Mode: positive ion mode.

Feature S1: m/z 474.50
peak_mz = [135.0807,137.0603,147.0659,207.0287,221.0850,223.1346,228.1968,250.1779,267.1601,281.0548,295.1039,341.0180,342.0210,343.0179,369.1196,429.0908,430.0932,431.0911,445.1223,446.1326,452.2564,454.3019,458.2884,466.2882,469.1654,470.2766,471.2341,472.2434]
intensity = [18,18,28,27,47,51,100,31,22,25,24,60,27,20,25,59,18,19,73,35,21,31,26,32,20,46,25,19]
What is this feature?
Likely siloxane background ion. This scan alone may not settle the call. Eluted at 13.7 min.

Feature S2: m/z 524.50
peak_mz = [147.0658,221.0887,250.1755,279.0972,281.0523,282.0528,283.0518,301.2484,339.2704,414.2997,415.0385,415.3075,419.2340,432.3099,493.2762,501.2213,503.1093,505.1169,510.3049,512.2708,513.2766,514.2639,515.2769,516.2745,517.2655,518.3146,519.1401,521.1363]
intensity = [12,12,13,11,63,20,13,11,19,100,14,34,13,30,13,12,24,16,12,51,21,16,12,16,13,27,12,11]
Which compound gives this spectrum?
Likely siloxane background ion. This scan alone may not settle the call. Eluted at 13.7 min.

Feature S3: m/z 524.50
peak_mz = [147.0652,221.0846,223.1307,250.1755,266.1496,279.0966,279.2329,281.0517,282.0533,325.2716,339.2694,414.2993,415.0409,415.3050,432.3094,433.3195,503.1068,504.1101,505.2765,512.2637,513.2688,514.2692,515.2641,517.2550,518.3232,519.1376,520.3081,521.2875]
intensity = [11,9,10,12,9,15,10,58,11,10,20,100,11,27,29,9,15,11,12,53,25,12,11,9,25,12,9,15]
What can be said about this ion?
Likely siloxane background ion. This scan alone may not settle the call. Eluted at 13.7 min.

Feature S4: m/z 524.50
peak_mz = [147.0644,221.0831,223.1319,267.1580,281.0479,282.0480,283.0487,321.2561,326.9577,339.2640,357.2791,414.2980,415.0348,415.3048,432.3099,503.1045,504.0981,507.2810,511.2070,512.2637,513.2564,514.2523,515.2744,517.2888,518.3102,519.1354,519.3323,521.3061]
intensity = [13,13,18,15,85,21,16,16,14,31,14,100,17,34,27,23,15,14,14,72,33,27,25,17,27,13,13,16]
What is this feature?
Likely siloxane background ion. This scan alone may not settle the call. Eluted at 13.7 min.

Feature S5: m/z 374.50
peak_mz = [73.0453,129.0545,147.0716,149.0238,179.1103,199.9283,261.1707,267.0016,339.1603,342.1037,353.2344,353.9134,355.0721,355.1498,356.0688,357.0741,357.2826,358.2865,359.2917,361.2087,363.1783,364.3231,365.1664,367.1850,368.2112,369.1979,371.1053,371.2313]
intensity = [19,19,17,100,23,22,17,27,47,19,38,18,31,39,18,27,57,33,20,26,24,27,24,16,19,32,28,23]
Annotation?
Likely siloxane background ion. This scan alone may not settle the call. Eluted at 13.7 min.

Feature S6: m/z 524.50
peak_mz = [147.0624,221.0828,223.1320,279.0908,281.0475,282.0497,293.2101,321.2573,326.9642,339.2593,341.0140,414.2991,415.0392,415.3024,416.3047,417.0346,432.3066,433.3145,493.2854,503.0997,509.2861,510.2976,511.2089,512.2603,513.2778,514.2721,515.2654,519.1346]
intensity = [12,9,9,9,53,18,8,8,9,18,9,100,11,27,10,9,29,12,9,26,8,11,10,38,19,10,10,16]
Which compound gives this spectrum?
Likely siloxane background ion. This scan alone may not settle the call. Eluted at 13.7 min.

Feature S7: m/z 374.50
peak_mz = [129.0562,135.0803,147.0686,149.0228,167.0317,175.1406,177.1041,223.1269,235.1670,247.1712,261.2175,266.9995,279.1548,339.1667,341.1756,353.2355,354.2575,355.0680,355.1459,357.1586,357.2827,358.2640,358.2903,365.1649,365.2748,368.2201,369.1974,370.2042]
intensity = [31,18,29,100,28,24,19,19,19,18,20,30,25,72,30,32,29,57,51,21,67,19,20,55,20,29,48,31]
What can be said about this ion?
Likely siloxane background ion. This scan alone may not settle the call. Eluted at 13.7 min.

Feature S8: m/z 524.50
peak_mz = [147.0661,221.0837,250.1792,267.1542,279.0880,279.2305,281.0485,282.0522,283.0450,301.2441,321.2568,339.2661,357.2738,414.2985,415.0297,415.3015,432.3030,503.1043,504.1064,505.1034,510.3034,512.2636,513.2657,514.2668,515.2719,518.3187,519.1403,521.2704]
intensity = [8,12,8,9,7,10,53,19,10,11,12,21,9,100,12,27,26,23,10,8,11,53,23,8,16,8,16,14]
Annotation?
Likely siloxane background ion. This scan alone may not settle the call. Eluted at 13.7 min.

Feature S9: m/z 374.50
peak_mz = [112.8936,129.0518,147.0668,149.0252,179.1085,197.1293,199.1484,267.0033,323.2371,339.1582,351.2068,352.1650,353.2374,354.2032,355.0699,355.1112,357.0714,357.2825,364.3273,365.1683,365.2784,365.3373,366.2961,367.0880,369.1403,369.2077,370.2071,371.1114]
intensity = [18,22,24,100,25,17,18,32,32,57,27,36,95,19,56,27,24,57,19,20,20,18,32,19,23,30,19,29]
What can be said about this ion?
Likely siloxane background ion. This scan alone may not settle the call. Eluted at 13.7 min.

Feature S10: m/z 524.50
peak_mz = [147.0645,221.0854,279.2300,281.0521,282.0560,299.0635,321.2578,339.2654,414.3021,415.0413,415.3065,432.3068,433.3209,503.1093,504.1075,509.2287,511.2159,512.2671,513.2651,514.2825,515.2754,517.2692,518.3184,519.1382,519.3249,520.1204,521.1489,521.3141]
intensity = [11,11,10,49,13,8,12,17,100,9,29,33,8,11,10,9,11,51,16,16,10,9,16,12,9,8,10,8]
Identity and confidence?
Likely siloxane background ion. This scan alone may not settle the call. Eluted at 13.7 min.

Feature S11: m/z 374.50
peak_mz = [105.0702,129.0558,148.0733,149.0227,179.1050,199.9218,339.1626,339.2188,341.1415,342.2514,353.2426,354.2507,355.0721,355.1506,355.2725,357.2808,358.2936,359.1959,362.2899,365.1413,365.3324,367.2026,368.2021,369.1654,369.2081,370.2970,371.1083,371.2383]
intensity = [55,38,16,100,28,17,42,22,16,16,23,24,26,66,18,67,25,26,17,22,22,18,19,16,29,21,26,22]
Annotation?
Likely siloxane background ion. This scan alone may not settle the call. Eluted at 13.7 min.

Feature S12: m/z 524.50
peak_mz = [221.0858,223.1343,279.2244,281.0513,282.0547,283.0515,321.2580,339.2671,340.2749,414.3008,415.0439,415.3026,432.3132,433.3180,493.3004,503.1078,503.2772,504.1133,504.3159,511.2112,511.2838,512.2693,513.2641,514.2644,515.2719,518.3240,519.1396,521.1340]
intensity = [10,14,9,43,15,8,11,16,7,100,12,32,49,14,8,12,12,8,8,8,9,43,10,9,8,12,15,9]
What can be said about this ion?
Likely siloxane background ion. This scan alone may not settle the call. Eluted at 13.7 min.

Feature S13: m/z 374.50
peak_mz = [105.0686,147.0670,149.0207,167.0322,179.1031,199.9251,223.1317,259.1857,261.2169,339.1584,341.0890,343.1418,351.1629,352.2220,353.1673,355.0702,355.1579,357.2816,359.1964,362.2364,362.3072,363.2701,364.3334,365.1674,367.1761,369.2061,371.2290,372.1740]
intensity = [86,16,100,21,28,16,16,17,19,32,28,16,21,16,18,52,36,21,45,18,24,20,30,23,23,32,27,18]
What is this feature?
Likely siloxane background ion. This scan alone may not settle the call. Eluted at 13.8 min.

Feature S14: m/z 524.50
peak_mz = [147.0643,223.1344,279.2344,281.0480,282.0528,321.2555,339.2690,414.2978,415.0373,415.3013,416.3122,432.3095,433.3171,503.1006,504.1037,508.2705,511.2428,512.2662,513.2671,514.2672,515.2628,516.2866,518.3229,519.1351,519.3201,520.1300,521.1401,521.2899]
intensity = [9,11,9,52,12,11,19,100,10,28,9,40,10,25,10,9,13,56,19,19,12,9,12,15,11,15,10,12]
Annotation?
Likely siloxane background ion. This scan alone may not settle the call. Eluted at 13.8 min.

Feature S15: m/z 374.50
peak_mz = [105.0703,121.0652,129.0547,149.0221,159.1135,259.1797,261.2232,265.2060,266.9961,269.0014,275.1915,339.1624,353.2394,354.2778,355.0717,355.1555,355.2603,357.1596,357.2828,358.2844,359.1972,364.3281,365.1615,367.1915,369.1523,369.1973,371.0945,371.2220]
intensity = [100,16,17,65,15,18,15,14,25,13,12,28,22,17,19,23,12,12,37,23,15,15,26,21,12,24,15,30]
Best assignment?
Likely siloxane background ion. This scan alone may not settle the call. Eluted at 13.8 min.

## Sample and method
Sample origin: Homo sapiens
MS platform: TripleTOF 5600+
Method: SWATH positive mode
Material: serum
Clinical group: NASH without carcinoma
Data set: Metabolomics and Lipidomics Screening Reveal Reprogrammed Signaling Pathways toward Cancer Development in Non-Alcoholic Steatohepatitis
